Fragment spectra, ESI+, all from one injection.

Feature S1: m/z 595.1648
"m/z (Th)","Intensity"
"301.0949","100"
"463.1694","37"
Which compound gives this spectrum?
Ion formula C27H31O15+; adduct and structure open. This scan alone may not settle the call. Some main peaks are unassigned, so the spectrum may be mixed. Elutes at 2803 s. Collision energy 35.

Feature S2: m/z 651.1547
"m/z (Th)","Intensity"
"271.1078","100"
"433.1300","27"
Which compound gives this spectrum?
Best ion formula, uncertain: C29H31O17+. This scan alone may not settle the call. Some main peaks are unassigned, so the spectrum may be mixed. Elutes at 2804 s. Collision energy 35.

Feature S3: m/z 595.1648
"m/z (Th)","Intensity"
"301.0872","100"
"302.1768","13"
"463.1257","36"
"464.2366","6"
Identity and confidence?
Ion formula C27H31O15+; adduct and structure open. This scan alone may not settle the call. (p = 0.95). Elutes at 2804 s. Collision energy 35.
Assigned peaks: 463.1257: C22H23O11+; 301.0872: C20H13O3+

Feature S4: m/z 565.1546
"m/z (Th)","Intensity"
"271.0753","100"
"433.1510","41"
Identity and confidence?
Best ion formula, uncertain: C26H29O14+. This scan alone may not settle the call. (p = 0.88). Elutes at 2804 s. Collision energy 35.
Assigned peaks: 433.1510: C22H25O9+; 271.0753: C19H11O2+
Ranked candidates for C26H28O14 [M+H]+: CC(=O)OCC1OC(OC2=CC(=O)c3c(O)c(C)c(C)c(O)c3C2=O)C(OC(C)=O)C(OC(C)=O)C1OC(C)=O 0.15; not listed 0.85

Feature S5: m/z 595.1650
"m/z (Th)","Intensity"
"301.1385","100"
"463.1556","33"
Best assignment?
Best ion formula, uncertain: C27H31O15+. This scan alone may not settle the call. Some main peaks are unassigned, so the spectrum may be mixed. Elutes at 2805 s. Collision energy 35.

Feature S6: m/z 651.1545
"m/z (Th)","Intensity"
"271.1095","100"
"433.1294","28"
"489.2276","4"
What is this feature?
Best ion formula, uncertain: C29H31O17+. This scan alone may not settle the call. Elutes at 2805 s. Collision energy 35.

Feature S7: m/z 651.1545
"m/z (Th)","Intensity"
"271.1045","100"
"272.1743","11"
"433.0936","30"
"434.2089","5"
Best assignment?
Best ion formula, uncertain: C29H31O17+. This scan alone may not settle the call. Elutes at 2806 s. Collision energy 35.

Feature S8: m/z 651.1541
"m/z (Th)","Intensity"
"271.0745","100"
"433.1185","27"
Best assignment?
Best ion formula, uncertain: C29H31O17+. This scan alone may not settle the call. (p = 0.83). Elutes at 2807 s. Collision energy 35.
Assigned peaks: 271.0745: C19H11O2+
Ranked candidates: Apigenin 7-O-(6''-malonyl-apiosyl-glucoside), O=C(O)CC(=O)OCC1OC(OCC2OC(Oc3cc(O)c4c(=O)cc(-c5ccc(O)cc5)oc4c3)C(O)C(O)C2O)C(O)C1O as [M+H]+ 0.19; O=C(O)CC(=O)OCC1OC(Oc2cc3c(O)cc(O)cc3[o+]c2-c2ccc(O)cc2)C(OC2OCC(O)C(O)C2O)C(O)C1O as [M]+ 0.07; Malonylapiin, O=C(O)CC(=O)OCC1OC(Oc2cc(O)c3c(=O)cc(-c4ccc(O)cc4)oc3c2)C(OC2OCC(O)(CO)C2O)C(O)C1O as [M+H]+ 0.06; not listed 0.68

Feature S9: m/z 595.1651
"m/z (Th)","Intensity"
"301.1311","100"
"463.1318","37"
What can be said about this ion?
Ion formula C27H31O15+; adduct and structure open. This scan alone may not settle the call. Elutes at 2807 s. Collision energy 35.

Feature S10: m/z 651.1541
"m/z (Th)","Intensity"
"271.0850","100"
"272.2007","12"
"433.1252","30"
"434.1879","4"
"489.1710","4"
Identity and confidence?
Best ion formula, uncertain: C29H31O17+. This scan alone may not settle the call. Some main peaks are unassigned, so the spectrum may be mixed. Elutes at 2807 s. Collision energy 35.

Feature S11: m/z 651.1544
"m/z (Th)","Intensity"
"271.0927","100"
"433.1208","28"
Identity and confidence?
Best ion formula, uncertain: C29H31O17+. This scan alone may not settle the call. Some main peaks are unassigned, so the spectrum may be mixed. Elutes at 2808 s. Collision energy 35.

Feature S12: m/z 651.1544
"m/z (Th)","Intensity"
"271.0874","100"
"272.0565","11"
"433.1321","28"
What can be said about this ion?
Best ion formula, uncertain: C29H31O17+. This scan alone may not settle the call. Some main peaks are unassigned, so the spectrum may be mixed. Elutes at 2808 s. Collision energy 35.

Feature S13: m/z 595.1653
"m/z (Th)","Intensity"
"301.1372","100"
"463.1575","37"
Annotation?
Ion formula C27H31O15+; adduct and structure open. This scan alone may not settle the call. Some main peaks are unassigned, so the spectrum may be mixed. Elutes at 2809 s. Collision energy 35.

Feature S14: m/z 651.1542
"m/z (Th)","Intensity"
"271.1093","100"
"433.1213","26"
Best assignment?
Best ion formula, uncertain: C29H31O17+. This scan alone may not settle the call. Elutes at 2810 s. Collision energy 35.

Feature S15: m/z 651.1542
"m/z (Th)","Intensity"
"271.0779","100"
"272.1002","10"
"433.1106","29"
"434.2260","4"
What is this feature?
Best ion formula, uncertain: C29H31O17+. This scan alone may not settle the call. Elutes at 2810 s. Collision energy 35.

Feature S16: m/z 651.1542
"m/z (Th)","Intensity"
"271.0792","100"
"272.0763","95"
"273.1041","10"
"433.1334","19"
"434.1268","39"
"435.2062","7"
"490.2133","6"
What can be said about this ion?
Best ion formula, uncertain: C29H31O17+. This scan alone may not settle the call. Elutes at 2810 s. Collision energy 35.

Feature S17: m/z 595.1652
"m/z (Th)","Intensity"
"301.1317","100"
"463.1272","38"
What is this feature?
Ion formula C27H31O15+; adduct and structure open. This scan alone may not settle the call. Some main peaks are unassigned, so the spectrum may be mixed. Elutes at 2810 s. Collision energy 35.

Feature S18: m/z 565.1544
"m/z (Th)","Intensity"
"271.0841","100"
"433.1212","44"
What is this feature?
Best ion formula, uncertain: C26H29O14+. This scan alone may not settle the call. Some main peaks are unassigned, so the spectrum may be mixed. Elutes at 2811 s. Collision energy 35.

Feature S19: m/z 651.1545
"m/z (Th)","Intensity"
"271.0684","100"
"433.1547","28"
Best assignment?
Best ion formula, uncertain: C29H31O17+. This scan alone may not settle the call. Elutes at 2811 s. Collision energy 35.

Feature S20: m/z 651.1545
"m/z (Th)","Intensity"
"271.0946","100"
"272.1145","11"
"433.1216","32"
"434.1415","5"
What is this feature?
Best ion formula, uncertain: C29H31O17+. This scan alone may not settle the call. Elutes at 2811 s. Collision energy 35.

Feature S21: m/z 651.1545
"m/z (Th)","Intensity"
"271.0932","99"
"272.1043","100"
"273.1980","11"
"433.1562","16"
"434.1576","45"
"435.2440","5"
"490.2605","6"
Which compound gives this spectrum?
Best ion formula, uncertain: C29H31O17+. This scan alone may not settle the call. (p = 0.83). Elutes at 2812 s. Collision energy 35.
Assigned peaks: 434.1576: C22H26O9+•; 272.1043: C16H16O4+•
Ranked candidates: Apigenin 7-O-(6''-malonyl-apiosyl-glucoside), O=C(O)CC(=O)OCC1OC(OCC2OC(Oc3cc(O)c4c(=O)cc(-c5ccc(O)cc5)oc4c3)C(O)C(O)C2O)C(O)C1O as [M+H]+ 0.19; O=C(O)CC(=O)OCC1OC(Oc2cc3c(O)cc(O)cc3[o+]c2-c2ccc(O)cc2)C(OC2OCC(O)C(O)C2O)C(O)C1O as [M]+ 0.07; Malonylapiin, O=C(O)CC(=O)OCC1OC(Oc2cc(O)c3c(=O)cc(-c4ccc(O)cc4)oc3c2)C(OC2OCC(O)(CO)C2O)C(O)C1O as [M+H]+ 0.06; not listed 0.68

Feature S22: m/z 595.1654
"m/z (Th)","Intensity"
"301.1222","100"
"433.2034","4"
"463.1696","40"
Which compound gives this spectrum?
Ion formula C27H31O15+; adduct and structure open. This scan alone may not settle the call. (p = 0.95). Elutes at 2812 s. Collision energy 35.
Assigned peaks: 301.1222: C21H17O2+

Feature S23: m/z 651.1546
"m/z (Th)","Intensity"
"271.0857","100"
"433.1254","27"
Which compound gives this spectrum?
Best ion formula, uncertain: C29H31O17+. This scan alone may not settle the call. Some main peaks are unassigned, so the spectrum may be mixed. Elutes at 2813 s. Collision energy 35.

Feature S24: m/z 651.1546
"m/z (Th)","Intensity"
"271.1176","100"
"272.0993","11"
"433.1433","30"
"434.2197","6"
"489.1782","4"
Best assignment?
Best ion formula, uncertain: C29H31O17+. This scan alone may not settle the call. (p = 0.83). Elutes at 2813 s. Collision energy 35.
Assigned peaks: 271.1176: C13H19O6+
Ranked candidates: Apigenin 7-O-(6''-malonyl-apiosyl-glucoside), O=C(O)CC(=O)OCC1OC(OCC2OC(Oc3cc(O)c4c(=O)cc(-c5ccc(O)cc5)oc4c3)C(O)C(O)C2O)C(O)C1O as [M+H]+ 0.19; O=C(O)CC(=O)OCC1OC(Oc2cc3c(O)cc(O)cc3[o+]c2-c2ccc(O)cc2)C(OC2OCC(O)C(O)C2O)C(O)C1O as [M]+ 0.07; Malonylapiin, O=C(O)CC(=O)OCC1OC(Oc2cc(O)c3c(=O)cc(-c4ccc(O)cc4)oc3c2)C(OC2OCC(O)(CO)C2O)C(O)C1O as [M+H]+ 0.06; not listed 0.68

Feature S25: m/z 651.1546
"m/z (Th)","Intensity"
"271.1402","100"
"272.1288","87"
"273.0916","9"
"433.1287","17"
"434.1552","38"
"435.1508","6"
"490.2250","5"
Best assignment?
Best ion formula, uncertain: C29H31O17+. This scan alone may not settle the call. Elutes at 2813 s. Collision energy 35.

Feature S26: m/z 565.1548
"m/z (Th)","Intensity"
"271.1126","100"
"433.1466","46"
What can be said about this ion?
Best ion formula, uncertain: C26H29O14+. This scan alone may not settle the call. (p = 0.88). Elutes at 2814 s. Collision energy 35.
Assigned peaks: 271.1126: C20H15O+
Ranked candidates for C26H28O14 [M+H]+: CC(=O)OCC1OC(OC2=CC(=O)c3c(O)c(C)c(C)c(O)c3C2=O)C(OC(C)=O)C(OC(C)=O)C1OC(C)=O 0.15; not listed 0.85

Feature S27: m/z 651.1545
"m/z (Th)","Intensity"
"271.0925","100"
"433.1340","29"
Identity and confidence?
Best ion formula, uncertain: C29H31O17+. This scan alone may not settle the call. Some main peaks are unassigned, so the spectrum may be mixed. Elutes at 2814 s. Collision energy 35.

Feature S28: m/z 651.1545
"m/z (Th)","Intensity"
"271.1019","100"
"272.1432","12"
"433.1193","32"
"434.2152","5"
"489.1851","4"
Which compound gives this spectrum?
Best ion formula, uncertain: C29H31O17+. This scan alone may not settle the call. (p = 0.83). Elutes at 2815 s. Collision energy 35.
Assigned peaks: 271.1019: C9H19O9+
Ranked candidates: Apigenin 7-O-(6''-malonyl-apiosyl-glucoside), O=C(O)CC(=O)OCC1OC(OCC2OC(Oc3cc(O)c4c(=O)cc(-c5ccc(O)cc5)oc4c3)C(O)C(O)C2O)C(O)C1O as [M+H]+ 0.19; O=C(O)CC(=O)OCC1OC(Oc2cc3c(O)cc(O)cc3[o+]c2-c2ccc(O)cc2)C(OC2OCC(O)C(O)C2O)C(O)C1O as [M]+ 0.07; Malonylapiin, O=C(O)CC(=O)OCC1OC(Oc2cc(O)c3c(=O)cc(-c4ccc(O)cc4)oc3c2)C(OC2OCC(O)(CO)C2O)C(O)C1O as [M+H]+ 0.06; not listed 0.68

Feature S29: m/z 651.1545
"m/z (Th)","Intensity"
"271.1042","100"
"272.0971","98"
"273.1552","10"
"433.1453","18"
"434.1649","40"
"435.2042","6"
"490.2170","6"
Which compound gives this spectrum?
Best ion formula, uncertain: C29H31O17+. This scan alone may not settle the call. Some main peaks are unassigned, so the spectrum may be mixed. Elutes at 2815 s. Collision energy 35.

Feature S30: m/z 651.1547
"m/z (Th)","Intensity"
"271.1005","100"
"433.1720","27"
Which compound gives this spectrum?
Best ion formula, uncertain: C29H31O17+. This scan alone may not settle the call. Elutes at 2816 s. Collision energy 35.

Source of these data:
Listed for the study as a whole: Petroselinum crispum, blank sample
Instrument: LTQ-FT (Thermo Fisher Scientific)
Run details: tissue: root; cultivar: Paramount; organism: Petroselinum crispum; treatment: cultivation shelf grown
Study: LC-MS analysis of parsley
